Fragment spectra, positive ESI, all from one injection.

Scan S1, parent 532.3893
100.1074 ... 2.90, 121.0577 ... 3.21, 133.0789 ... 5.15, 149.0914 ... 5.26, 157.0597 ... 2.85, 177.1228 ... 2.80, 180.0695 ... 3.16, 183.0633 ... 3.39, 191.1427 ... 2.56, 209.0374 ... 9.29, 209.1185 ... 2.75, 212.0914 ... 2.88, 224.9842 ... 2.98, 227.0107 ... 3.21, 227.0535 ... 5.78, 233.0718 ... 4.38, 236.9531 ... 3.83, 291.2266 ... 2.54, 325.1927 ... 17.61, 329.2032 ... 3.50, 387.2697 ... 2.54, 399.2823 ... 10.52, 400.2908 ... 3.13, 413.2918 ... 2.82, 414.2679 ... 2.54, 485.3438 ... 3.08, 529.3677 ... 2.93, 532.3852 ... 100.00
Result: By mass alone: 157.0597 C6H9N2O3+, 149.0914 C5H13N2O3+. Retention time: 479 s.

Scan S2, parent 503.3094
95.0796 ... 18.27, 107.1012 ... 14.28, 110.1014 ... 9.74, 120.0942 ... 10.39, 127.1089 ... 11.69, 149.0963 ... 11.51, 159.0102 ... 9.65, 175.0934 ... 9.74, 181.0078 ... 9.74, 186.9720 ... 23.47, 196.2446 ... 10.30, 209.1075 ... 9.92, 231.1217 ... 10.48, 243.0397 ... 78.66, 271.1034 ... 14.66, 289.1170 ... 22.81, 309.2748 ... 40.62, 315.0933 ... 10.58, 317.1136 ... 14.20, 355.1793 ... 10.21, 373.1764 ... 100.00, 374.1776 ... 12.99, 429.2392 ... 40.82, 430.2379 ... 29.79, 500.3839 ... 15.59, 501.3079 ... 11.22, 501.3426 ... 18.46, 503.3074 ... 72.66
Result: By mass alone: 149.0963 C10H13O+. Ranked ion formulas (unconfirmed): C28H43N2O6+ (score 0.19, explains 47%). Retention time: 533 s.

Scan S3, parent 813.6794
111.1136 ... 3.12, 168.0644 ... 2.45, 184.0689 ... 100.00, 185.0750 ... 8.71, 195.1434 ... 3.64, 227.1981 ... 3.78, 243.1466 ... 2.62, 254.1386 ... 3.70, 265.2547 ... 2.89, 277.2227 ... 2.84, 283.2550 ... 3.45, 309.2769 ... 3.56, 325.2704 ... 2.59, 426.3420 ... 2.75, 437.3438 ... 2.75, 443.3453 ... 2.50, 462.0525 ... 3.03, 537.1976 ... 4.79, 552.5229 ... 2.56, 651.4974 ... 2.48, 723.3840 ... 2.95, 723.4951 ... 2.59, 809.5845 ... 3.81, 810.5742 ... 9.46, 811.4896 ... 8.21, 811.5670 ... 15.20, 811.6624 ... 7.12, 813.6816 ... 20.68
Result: Ion formula probably C47H94N2O6P+. Retention time: 561 s.

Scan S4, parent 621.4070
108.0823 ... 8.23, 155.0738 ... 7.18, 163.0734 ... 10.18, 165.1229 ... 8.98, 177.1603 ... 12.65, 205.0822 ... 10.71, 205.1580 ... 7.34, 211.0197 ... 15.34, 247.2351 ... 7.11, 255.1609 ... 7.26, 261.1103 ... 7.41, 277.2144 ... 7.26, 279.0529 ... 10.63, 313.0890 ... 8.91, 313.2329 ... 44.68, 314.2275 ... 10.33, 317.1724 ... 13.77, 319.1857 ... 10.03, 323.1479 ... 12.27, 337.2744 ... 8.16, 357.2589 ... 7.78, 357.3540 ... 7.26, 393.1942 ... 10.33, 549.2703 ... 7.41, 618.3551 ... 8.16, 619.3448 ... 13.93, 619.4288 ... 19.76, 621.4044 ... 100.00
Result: By mass alone: 165.1229 C6H17N2O3+. Retention time: 547 s.

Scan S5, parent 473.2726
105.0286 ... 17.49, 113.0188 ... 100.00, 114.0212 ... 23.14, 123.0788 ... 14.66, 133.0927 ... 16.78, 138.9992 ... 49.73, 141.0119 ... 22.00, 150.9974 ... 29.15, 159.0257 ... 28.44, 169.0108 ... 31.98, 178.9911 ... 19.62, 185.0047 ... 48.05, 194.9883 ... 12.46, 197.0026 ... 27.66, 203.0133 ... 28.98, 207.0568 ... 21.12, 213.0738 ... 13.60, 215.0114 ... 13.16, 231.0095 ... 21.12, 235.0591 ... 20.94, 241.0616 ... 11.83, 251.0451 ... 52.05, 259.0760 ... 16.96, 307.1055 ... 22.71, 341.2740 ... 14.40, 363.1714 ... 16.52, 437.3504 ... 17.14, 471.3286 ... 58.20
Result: Ion formula probably C24H41O9+. This ion alone may not settle the call. Much of the strong signal is not assigned to this ion. Retention time: 501 s.

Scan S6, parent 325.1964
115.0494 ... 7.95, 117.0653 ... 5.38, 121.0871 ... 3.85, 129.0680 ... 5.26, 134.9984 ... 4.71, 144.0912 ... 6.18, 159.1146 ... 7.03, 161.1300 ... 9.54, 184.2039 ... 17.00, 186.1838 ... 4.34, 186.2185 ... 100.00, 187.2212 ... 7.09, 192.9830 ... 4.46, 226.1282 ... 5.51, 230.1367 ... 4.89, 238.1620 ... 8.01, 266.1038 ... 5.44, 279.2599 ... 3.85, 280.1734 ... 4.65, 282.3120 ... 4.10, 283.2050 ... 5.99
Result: By mass alone: 117.0653 C4H9N2O2+, 115.0494 C4H7N2O2+. Retention time: 498 s.

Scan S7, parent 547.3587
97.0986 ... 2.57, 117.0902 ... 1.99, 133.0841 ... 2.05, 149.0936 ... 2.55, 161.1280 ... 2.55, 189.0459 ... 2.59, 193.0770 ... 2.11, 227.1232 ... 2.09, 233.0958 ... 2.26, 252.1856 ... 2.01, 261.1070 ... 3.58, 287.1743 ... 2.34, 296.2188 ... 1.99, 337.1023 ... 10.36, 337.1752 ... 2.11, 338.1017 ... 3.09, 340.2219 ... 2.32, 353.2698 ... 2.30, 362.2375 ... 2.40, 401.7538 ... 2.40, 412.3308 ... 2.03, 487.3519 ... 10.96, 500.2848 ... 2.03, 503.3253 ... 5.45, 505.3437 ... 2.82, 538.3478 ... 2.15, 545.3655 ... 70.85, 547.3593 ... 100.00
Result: Ion formula probably C27H56KO8+. This ion alone may not settle the call. Retention time: 461 s.

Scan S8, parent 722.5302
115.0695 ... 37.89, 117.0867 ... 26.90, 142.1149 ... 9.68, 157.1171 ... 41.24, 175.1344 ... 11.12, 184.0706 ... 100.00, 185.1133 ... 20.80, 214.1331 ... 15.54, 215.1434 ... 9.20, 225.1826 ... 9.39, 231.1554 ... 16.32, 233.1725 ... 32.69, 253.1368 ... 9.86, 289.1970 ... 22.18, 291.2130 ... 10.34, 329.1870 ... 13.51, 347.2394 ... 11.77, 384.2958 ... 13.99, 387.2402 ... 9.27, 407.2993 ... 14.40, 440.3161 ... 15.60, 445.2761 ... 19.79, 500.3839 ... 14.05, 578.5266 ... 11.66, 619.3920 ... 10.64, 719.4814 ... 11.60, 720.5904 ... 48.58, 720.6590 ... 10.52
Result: Ion formula probably C38H77NO9P+. This ion alone may not settle the call. Retention time: 558 s.

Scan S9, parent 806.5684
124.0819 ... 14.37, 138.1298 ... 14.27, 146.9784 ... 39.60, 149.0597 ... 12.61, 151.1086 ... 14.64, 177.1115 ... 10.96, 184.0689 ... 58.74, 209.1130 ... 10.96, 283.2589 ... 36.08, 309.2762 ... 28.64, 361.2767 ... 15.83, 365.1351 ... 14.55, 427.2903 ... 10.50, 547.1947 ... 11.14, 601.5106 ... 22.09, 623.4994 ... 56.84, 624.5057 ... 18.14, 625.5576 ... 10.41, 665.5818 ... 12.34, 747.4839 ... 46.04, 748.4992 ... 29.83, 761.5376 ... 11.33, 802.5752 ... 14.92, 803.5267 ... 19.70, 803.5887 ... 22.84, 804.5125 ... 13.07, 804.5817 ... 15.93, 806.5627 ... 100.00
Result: Ion formula probably C46H81NO8P+. Retention time: 577 s.

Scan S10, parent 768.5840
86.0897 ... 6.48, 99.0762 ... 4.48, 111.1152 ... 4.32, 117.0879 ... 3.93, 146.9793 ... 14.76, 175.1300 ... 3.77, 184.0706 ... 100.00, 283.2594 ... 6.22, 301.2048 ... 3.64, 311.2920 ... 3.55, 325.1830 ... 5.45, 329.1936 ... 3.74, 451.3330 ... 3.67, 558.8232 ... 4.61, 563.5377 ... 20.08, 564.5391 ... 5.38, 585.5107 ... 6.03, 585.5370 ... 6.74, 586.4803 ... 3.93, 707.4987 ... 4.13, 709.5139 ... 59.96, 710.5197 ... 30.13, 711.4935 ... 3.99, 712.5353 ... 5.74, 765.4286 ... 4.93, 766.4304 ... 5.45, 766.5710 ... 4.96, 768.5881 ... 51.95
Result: Ion formula probably C44H83NO7P+. This scan alone may not settle the call. Retention time: 572 s.

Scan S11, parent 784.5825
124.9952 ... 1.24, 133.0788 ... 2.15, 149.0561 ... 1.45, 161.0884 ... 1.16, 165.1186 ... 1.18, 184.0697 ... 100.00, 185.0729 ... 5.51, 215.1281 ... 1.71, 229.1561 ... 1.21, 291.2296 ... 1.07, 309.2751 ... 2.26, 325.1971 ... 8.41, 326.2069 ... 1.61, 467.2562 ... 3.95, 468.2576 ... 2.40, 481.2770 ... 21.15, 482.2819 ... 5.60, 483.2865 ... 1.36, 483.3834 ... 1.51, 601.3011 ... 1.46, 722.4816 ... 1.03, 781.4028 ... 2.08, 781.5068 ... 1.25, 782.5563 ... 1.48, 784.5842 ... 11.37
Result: Composition C44H83NO8P+; not identified further. Retention time: 513 s.

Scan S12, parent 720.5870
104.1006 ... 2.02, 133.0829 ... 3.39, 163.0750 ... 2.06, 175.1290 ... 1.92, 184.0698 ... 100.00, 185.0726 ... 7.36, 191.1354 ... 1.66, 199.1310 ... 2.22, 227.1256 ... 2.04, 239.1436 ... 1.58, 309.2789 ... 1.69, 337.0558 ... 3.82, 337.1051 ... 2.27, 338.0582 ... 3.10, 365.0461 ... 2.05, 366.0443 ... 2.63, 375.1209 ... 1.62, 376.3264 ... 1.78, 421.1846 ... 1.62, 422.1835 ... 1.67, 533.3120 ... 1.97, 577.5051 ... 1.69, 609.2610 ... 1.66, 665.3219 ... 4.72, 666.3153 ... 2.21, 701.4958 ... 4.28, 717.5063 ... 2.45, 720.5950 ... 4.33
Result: Composition C40H83NO7P+; not identified further. Retention time: 541 s.

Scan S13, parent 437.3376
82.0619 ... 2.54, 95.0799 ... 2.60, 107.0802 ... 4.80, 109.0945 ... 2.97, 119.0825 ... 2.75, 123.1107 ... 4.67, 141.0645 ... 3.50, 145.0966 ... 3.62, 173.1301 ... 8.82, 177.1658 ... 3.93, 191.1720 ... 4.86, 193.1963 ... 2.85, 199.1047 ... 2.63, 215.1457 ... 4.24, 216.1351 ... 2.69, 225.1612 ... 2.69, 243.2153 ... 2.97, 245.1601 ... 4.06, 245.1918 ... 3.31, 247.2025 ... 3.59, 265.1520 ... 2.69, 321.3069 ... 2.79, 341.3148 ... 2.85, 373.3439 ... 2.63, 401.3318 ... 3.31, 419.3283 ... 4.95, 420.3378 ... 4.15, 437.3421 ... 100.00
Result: Neutral losses: H2O to 419.3283. Ion formula probably C30H45O2+. This scan alone may not settle the call. Retention time: 560 s.

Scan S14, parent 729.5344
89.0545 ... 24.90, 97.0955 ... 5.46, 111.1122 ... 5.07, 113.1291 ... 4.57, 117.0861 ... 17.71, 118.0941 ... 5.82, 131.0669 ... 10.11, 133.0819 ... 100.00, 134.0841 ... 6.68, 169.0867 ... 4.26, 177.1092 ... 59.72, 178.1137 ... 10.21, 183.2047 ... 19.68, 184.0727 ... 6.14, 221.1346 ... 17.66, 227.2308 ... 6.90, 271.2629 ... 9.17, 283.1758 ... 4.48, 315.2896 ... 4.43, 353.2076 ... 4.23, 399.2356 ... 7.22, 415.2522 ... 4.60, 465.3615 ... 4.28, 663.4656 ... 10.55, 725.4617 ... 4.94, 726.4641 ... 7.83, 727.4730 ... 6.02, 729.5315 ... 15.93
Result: Ion formula probably C37H77O13+. This scan alone may not settle the call. Much of the strong signal is not assigned to this ion. Retention time: 449 s.

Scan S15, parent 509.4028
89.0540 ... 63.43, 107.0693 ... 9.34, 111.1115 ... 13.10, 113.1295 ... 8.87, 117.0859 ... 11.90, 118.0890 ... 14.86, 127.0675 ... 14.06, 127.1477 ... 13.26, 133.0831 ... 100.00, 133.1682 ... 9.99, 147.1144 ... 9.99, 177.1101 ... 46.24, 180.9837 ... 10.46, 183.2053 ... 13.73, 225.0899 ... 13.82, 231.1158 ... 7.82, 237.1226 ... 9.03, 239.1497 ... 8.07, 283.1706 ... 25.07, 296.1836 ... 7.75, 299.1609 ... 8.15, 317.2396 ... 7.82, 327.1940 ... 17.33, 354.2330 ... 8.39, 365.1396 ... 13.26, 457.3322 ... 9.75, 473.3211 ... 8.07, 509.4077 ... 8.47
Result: Ion formula probably C27H57O8+. Much of the strong signal is not assigned to this ion. Retention time: 460 s.

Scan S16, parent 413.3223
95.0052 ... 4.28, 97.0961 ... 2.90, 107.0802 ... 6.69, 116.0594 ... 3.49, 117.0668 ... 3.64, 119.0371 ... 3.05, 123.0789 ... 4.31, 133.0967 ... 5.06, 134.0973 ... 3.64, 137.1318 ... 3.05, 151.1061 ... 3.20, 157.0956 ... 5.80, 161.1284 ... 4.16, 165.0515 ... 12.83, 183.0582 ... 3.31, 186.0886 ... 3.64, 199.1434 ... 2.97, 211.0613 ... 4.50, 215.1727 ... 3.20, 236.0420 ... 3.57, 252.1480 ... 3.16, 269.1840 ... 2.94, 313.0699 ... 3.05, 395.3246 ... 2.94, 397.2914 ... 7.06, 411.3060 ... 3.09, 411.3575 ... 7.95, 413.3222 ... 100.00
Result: By mass alone: 137.1318 C10H17+, 133.0967 C5H13N2O2+. Retention time: 497 s.

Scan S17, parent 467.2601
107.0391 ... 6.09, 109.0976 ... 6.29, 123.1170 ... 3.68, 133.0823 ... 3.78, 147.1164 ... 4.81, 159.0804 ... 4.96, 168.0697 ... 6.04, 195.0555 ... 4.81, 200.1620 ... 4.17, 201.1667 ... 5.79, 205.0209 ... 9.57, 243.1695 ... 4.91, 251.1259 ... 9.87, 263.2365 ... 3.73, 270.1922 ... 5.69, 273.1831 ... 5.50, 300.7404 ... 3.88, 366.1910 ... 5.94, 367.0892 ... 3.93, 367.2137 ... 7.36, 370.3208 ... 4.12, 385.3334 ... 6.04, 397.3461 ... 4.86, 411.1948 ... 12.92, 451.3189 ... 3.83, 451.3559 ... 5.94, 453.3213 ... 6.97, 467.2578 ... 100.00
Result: By mass alone: 147.1164 C11H15+, 123.1170 C9H15+. Retention time: 514 s.

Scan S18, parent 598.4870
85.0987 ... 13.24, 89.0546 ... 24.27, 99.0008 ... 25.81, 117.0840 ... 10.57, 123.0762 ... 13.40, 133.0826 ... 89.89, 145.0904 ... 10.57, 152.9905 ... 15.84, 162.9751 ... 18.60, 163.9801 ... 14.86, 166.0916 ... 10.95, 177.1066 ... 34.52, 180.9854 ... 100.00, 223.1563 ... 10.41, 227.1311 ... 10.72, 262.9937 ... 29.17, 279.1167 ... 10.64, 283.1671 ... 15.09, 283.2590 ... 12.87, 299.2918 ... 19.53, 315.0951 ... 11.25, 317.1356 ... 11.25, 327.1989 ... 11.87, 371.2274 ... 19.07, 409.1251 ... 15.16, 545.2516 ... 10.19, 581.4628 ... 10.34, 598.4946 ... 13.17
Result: Neutral losses: NH3 to 581.4628. Ion formula probably C31H68NO9+. Much of the strong signal is not assigned to this ion. Retention time: 522 s.

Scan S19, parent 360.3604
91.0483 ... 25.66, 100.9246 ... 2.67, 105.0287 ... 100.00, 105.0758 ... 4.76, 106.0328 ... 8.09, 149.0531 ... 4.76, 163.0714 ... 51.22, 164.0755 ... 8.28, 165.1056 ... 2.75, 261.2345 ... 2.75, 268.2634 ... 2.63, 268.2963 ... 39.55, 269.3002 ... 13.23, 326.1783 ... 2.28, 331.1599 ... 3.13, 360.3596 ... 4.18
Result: Ion formula probably C25H46N+. This scan alone may not settle the call. Much of the strong signal is not assigned to this ion. Retention time: 496 s.

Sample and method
Organism or sample type: Homo sapiens
Acquired on: maXis
Study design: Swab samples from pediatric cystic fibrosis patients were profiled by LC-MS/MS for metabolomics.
Method: maXis LC-MS/MS
Clinical group: pediatric cystic fibrosis
Data set: Pediatric CF samples
Accession: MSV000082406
